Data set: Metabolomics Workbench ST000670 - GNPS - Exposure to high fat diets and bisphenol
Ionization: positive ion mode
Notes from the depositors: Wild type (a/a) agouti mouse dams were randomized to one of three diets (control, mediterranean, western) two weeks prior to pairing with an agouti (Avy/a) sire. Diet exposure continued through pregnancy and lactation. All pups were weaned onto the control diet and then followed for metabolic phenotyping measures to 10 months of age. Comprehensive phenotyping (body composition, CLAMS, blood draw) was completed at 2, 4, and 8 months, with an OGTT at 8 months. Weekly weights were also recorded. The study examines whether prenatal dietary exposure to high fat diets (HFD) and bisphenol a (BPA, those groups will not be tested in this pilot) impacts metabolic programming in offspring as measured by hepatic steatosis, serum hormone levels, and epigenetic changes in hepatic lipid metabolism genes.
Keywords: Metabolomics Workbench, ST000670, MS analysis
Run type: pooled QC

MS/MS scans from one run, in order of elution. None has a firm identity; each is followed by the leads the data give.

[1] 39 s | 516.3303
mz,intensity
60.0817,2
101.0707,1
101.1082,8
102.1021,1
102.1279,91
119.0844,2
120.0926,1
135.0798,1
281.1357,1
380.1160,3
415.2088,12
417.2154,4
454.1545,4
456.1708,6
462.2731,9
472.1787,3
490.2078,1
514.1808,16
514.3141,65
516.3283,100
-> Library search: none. Formula: undetermined. Small ions: 102.1279 C6H16N+, 101.1082 C5H13N2+.

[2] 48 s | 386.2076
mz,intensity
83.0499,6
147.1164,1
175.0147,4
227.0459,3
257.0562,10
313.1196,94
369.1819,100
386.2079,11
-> Ion formula probably C19H33NO5P+. Confidence 0.57.
Annotated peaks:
  m/z 83.0499 C5H7O+
  m/z 175.0147 C6H8O4P+
  m/z 257.0562 C11H14O5P+ (loss of C8H19N)
  m/z 313.1196 C15H22O5P+ (loss of C4H11N)
  m/z 369.1819 C19H30O5P+ (loss of NH3)
  m/z 386.2079 C19H33NO5P+ precursor

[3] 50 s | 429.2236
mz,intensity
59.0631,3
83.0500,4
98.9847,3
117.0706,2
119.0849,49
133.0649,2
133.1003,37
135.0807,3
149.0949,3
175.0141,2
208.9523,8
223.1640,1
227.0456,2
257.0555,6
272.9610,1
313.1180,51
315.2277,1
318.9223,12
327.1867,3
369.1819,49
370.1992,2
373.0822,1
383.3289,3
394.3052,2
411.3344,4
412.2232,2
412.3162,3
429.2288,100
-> Ion formula probably C25H33O6+. A better scan would help confirm this.

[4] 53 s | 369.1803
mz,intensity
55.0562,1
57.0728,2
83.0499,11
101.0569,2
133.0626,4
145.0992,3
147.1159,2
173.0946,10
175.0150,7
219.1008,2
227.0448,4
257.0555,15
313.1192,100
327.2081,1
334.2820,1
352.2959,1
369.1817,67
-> Ion formula probably C21H25N2O4+. Confidence 0.73.
Annotated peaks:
  m/z 83.0499 C5H7O+
  m/z 257.0555 C13H9N2O4+ (loss of C8H16)
  m/z 313.1192 C17H17N2O4+ (loss of C4H8)
  m/z 369.1817 C21H25N2O4+ precursor

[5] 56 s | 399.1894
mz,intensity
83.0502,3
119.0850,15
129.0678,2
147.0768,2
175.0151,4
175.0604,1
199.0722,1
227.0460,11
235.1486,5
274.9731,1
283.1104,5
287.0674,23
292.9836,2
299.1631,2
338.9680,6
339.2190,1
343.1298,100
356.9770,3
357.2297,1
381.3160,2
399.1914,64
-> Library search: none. Candidate ion formulas, none certain: C22H27N2O5+ 0.09. Small ions: 119.0850 C9H11+.

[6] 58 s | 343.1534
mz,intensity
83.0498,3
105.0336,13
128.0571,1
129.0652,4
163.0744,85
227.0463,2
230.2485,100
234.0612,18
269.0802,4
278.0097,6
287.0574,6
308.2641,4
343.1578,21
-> Likely formula C20H22O5 ([M+H]+, ion C20H23O5+).

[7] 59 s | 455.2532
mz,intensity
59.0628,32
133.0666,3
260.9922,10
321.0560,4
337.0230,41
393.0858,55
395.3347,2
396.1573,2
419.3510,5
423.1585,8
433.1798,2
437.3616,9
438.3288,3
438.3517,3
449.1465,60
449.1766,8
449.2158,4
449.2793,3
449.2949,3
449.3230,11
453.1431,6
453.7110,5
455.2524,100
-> Ion formula probably C26H35N2O5+. Another ion of the same compound would help confirm this.

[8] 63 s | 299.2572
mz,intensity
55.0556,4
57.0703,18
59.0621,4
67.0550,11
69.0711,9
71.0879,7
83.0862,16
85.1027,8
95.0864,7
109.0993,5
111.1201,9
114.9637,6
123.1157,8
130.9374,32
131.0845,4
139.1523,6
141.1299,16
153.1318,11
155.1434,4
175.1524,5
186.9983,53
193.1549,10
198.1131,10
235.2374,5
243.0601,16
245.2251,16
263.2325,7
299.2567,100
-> Composition C18H35O3+; not identified further. A better scan would help confirm this.
